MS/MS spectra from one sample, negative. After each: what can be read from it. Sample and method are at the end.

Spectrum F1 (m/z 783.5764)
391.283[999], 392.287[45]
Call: Ion formula C48H79O8-; adduct and structure open. It comes off at 5.1 min. Energy setting: 30.

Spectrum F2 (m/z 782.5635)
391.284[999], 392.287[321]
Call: Tentatively CC(CCC(=O)OC1CCC2(C)C(C1)CC(O)C1C2CC(O)C2(C)C(C(C)CCC(=O)O)CCC12)C1CCC2C3CCC4CC(O)CCC4(C)C3CC(O)C12C or a related isomer (C48H78O8, [M-H]-). Likely class: Steroids and steroid derivatives. The selected precursor is its M+1 isotope peak. Estimated probability 0.51. It comes off at 5.2 min. Energy setting: 30.

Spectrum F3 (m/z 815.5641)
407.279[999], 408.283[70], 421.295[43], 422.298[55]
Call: Ion formula probably C48H79O10-. Likely class: Steroids and steroid derivatives. Estimated probability 0.89. It comes off at 5.2 min. Energy setting: 30.
Annotated peaks: 421.295 C25H41O5- | 407.279 C24H39O5-

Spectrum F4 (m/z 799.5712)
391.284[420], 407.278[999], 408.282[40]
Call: Ion formula probably C48H79O9-. Estimated probability 0.58. It comes off at 5.1 min. Energy setting: 30.
Annotated peaks: 407.278 C24H39O5- | 391.284 C24H39O4-

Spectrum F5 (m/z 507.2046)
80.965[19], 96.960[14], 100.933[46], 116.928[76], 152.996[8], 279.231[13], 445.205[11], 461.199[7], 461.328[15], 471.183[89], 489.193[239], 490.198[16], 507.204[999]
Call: Losses from the precursor: H2O to 489.193, 2 H2O to 471.183. No confident formula. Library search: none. It comes off at 5.1 min. Energy setting: 30.

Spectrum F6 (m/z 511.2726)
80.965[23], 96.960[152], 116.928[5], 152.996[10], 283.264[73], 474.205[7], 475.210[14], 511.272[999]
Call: Ranked ion formulas (unconfirmed): C27H43O7S- (68% of fragment height). The first would be C27H44O7S as [M-H]-. Assuming C27H43O7S-: fragments: 283.264 C18H35O2-, 96.960 HO4S-, 80.965 HO3S-. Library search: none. It comes off at 5.2 min. Energy setting: 30.

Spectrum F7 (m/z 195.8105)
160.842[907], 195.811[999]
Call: Likely inorganic or metal-containing ion. Estimated probability 0.80. It comes off at 5.2 min. Energy setting: 30.

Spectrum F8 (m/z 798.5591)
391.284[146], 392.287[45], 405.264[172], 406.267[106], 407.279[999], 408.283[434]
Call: Likely formula C48H78O9 ([M-H]-, ion C48H77O9-). Likely class: Steroids and steroid derivatives. The selected precursor is its M+1 isotope peak. Estimated probability 0.77. It comes off at 5.2 min. Energy setting: 30.

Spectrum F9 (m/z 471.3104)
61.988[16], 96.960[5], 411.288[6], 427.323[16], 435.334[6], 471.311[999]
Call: Ion formula probably C29H43O5-. A better scan would help confirm this. It comes off at 5.1 min. Energy setting: 30.

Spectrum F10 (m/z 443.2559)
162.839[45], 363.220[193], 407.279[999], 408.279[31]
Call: [M+Cl]- of C24H40O5; best candidate, uncertain: cholic acid, CC(CCC(=O)O)C1CCC2C3C(O)CC4CC(O)CCC4(C)C3CC(O)C12C. Likely class: Steroids and steroid derivatives. Estimated probability 0.62. It comes off at 5.1 min. Energy setting: 30.
Annotated peaks: 407.279 C24H39O5- (HCl lost)
Structure candidates for C24H40O5 [M+Cl]-, most likely first: cholic acid, CC(CCC(=O)O)C1CCC2C3C(O)CC4CC(O)CCC4(C)C3CC(O)C12C (0.62) | 3alpha,11beta,12beta-Trihydroxy-5beta-cholan-24-oic Acid, CC(CCC(=O)O)C1CCC2C3CCC4CC(O)CCC4(C)C3C(O)C(O)C12C (0.07) | Muricholic acid, CC(CCC(=O)O)C1CCC2C3C(O)C(O)C4CC(O)CCC4(C)C3CCC12C (0.07) | 1,3,12-Trihydroxycholan-24-oic acid, CC(CCC(=O)O)C1CCC2C3CCC4CC(O)CC(O)C4(C)C3CC(O)C12C (0.05) | CC(CCC(=O)O)C1CCC2C3C(O)CC4CC(O)CCC4(C)C3C(O)CC12C (0.04) | not listed (0.15)

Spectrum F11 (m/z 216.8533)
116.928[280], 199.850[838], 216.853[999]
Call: Likely inorganic or metal-containing ion. Estimated probability 0.80. It comes off at 5.1 min. Energy setting: 30.

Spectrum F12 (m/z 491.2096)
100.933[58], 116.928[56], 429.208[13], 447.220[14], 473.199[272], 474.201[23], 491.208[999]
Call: Losses from the precursor: H2O to 473.199. No confident formula. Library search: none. It comes off at 5.1 min. Energy setting: 30.

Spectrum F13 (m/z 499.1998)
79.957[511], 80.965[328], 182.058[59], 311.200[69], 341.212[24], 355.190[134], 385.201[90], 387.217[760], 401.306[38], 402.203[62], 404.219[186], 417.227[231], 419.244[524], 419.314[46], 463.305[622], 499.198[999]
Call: Likely formula C24H36O9S ([M-H]-, ion C24H35O9S-). Estimated probability 0.83. It comes off at 5.2 min. Energy setting: 30.
Annotated peaks: 499.198 C24H35O9S- (precursor) | 419.244 C24H35O6- (SO3 lost) | 417.227 C24H33O6- (H2O3S lost) | 404.219 C23H32O6-• | 387.217 C23H31O5- (CH4O4S lost) | 385.201 C23H29O5- (CH6O4S lost) | 355.190 C22H27O4- (C2H8O5S lost) | 311.200 C21H27O2- (C3H8O7S lost) | 80.965 HO3S-

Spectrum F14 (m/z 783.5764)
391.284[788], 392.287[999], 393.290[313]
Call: Ion formula C48H79O8-; adduct and structure open. Some main peaks are unassigned, so the spectrum may be mixed. It comes off at 5.1 min. Energy setting: 30.

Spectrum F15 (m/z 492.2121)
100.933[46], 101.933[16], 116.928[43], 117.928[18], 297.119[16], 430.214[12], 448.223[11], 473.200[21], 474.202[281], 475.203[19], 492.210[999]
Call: Losses from the precursor: H2O to 474.202. Ranked ion formulas (unconfirmed): C27H30N3O6- (37% of fragment height). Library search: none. It comes off at 5.1 min. Energy setting: 30.

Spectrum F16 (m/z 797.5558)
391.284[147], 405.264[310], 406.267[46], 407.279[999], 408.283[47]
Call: Likely formula C48H78O9 ([M-H]-, ion C48H77O9-). Likely class: Steroids and steroid derivatives. Estimated probability 0.83. It comes off at 5.2 min. Energy setting: 30.
Annotated peaks: 407.279 C24H39O5- | 405.264 C24H37O5- | 391.284 C24H39O4-

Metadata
Organism or sample type: Mus musculus
Acquired on: Thermo Orbitrap Exploris 120
Study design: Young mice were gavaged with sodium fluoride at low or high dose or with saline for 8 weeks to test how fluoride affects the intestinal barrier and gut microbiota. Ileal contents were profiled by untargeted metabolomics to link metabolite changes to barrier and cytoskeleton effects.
Time: 8 weeks
Extract: 80% methanol-water
Dose: 0 mg/kg
Treatment: saline control (gavage)
Material: ileal contents
Strain: C57BL/6J
Title: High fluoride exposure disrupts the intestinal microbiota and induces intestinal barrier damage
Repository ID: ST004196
